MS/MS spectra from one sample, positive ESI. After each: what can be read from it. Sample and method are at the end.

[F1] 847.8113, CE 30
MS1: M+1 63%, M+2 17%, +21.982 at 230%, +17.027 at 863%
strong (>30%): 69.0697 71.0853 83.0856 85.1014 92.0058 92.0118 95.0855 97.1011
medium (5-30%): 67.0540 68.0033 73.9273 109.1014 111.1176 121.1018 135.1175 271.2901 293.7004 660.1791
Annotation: Tentative composition C55H107O5+. Estimated probability 0.63. RT 1700 s.
Assigned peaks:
m/z 67.0540 C5H7+
m/z 69.0697 C5H9+
m/z 71.0853 C5H11+
m/z 83.0856 C6H11+
m/z 85.1014 C6H13+
m/z 95.0855 C7H11+
m/z 97.1011 C7H13+
m/z 109.1014 C8H13+
m/z 121.1018 C9H13+

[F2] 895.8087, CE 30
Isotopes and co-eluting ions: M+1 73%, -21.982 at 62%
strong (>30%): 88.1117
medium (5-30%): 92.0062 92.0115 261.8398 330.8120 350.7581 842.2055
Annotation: Tentative composition C57H108NaO5+. Another ion of the same compound would help confirm this. Some main peaks are unassigned, so the spectrum may be mixed. RT 1692 s.

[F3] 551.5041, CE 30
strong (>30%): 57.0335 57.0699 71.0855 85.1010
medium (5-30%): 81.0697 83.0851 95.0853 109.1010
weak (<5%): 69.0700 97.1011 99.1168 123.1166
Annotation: Tentative composition C35H67O4+. The spectrum may be mixed. RT 1688 s.
Assigned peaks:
m/z 57.0335 C3H5O+
m/z 57.0699 C4H9+
m/z 69.0700 C5H9+
m/z 71.0855 C5H11+
m/z 81.0697 C6H9+
m/z 83.0851 C6H11+
m/z 85.1010 C6H13+
m/z 95.0853 C7H11+
m/z 97.1011 C7H13+
m/z 99.1168 C7H15+
m/z 109.1010 C8H13+

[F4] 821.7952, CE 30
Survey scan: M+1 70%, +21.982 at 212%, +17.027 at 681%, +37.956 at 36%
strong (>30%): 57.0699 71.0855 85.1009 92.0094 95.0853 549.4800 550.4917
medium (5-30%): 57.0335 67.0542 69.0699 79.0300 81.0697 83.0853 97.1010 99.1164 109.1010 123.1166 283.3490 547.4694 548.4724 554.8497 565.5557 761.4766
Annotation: Tentative composition C53H105O5+. RT 1708 s.
Assigned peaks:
m/z 57.0335 C3H5O+
m/z 57.0699 C4H9+
m/z 67.0542 C5H7+
m/z 69.0699 C5H9+
m/z 71.0855 C5H11+
m/z 81.0697 C6H9+
m/z 83.0853 C6H11+
m/z 85.1009 C6H13+
m/z 95.0853 C7H11+
m/z 97.1010 C7H13+
m/z 99.1164 C7H15+
m/z 109.1010 C8H13+
m/z 123.1166 C9H15+
m/z 565.5557 C37H73O3+

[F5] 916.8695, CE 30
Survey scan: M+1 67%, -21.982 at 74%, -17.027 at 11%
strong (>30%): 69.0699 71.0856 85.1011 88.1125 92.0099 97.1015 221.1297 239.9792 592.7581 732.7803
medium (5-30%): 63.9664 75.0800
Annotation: Fragments with one fitting formula: 97.1015 C7H13+, 85.1011 C6H13+, 75.0800 C4H11O+, 71.0856 C5H11+, 69.0699 C5H9+. RT 1692 s.

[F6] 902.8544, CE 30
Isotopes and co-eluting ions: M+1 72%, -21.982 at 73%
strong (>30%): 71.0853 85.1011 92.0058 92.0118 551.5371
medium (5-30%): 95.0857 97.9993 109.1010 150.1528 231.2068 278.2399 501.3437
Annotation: Fragments with one fitting formula: 109.1010 C8H13+, 95.0857 C7H11+, 85.1011 C6H13+, 71.0853 C5H11+. RT 1690 s.

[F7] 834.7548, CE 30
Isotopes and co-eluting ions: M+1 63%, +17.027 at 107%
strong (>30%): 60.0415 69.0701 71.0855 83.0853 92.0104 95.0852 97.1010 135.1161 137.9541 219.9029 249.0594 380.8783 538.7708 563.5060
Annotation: Tentative composition C52H100NO6+. RT 1696 s.

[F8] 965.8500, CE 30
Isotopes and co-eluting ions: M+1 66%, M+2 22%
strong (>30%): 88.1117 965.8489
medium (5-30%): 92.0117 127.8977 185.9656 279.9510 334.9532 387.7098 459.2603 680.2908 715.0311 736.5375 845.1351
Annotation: Ion formula C61H114NaO6+; adduct and structure open. Another ion of the same compound would help confirm this. Some main peaks are unassigned, so the spectrum may be mixed. RT 1705 s.

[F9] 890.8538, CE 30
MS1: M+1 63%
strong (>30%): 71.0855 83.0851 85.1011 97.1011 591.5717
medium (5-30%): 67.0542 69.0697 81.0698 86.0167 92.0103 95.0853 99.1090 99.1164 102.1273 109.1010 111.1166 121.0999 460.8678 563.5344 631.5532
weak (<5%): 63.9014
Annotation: Tentative composition C57H112NO5+. RT 1696 s.
Assigned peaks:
m/z 67.0542 C5H7+
m/z 69.0697 C5H9+
m/z 71.0855 C5H11+
m/z 81.0698 C6H9+
m/z 83.0851 C6H11+
m/z 85.1011 C6H13+
m/z 95.0853 C7H11+
m/z 97.1011 C7H13+
m/z 99.1164 C7H15+
m/z 109.1010 C8H13+
m/z 111.1166 C8H15+
m/z 591.5717 C39H75O3+

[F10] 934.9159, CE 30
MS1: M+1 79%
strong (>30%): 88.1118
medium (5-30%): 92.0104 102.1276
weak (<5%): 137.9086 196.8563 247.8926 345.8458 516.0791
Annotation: Fragments with one fitting formula: 102.1276 C6H16N+, 88.1118 C5H14N+. RT 1700 s.

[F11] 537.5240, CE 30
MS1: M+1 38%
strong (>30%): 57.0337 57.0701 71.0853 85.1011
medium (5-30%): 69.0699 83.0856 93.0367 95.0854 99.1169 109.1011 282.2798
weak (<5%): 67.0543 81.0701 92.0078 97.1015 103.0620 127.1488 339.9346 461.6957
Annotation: Tentative composition C35H69O3+. Estimated probability 0.60. RT 1688 s.
Assigned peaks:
m/z 57.0337 C3H5O+
m/z 57.0701 C4H9+
m/z 69.0699 C5H9+
m/z 71.0853 C5H11+
m/z 81.0701 C6H9+
m/z 83.0856 C6H11+
m/z 85.1011 C6H13+
m/z 95.0854 C7H11+
m/z 99.1169 C7H15+
m/z 109.1011 C8H13+

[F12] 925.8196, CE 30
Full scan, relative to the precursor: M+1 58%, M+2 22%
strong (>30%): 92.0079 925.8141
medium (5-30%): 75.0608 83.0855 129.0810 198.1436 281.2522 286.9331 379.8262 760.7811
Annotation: Ion formula C58H110NaO6+; adduct and structure open. Another ion of the same compound would help confirm this. RT 1703 s.

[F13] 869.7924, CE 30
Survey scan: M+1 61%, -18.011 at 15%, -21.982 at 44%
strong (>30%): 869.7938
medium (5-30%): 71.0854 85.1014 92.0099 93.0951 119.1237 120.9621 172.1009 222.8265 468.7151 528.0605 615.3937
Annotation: Tentative composition C55H106NaO5+. Another ion of the same compound would help confirm this. RT 1704 s.

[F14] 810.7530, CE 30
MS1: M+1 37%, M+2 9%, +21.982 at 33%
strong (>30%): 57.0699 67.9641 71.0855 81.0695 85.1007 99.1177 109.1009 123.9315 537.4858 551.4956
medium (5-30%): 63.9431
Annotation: C50H100NO6+; most likely C50H96O6 as [M+NH4]+. No structure assigned. Likely class: Glycerolipids. Estimated probability 0.88. RT 1687 s.
Structure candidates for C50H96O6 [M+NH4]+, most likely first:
(2-formyloxy-3-tricosanoyloxypropyl) tricosanoate, CCCCCCCCCCCCCCCCCCCCCCC(=O)OCC(COC(=O)CCCCCCCCCCCCCCCCCCCCCC)OC=O, p=0.12
none of these, p=0.88
Assigned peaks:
m/z 57.0699 C4H9+
m/z 71.0855 C5H11+
m/z 81.0695 C6H9+
m/z 85.1007 C6H13+
m/z 109.1009 C8H13+
m/z 537.4858 C34H65O4+

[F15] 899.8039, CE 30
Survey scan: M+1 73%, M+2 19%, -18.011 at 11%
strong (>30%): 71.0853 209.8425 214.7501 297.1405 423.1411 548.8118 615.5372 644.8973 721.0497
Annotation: Ion formula C56H108NaO6+; adduct and structure open. Another ion of the same compound would help confirm this. RT 1702 s.

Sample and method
Organism: Mus musculus
Instrument: Thermo Q Exactive Orbitrap
Preparation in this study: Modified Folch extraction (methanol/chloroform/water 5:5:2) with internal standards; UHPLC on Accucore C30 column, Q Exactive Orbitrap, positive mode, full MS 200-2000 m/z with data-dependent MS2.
Dose: 100 uM
Time: 96 h
Treatment: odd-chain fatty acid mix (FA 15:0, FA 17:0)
Genotype: wild type
Strain: 3T3-L1
Material: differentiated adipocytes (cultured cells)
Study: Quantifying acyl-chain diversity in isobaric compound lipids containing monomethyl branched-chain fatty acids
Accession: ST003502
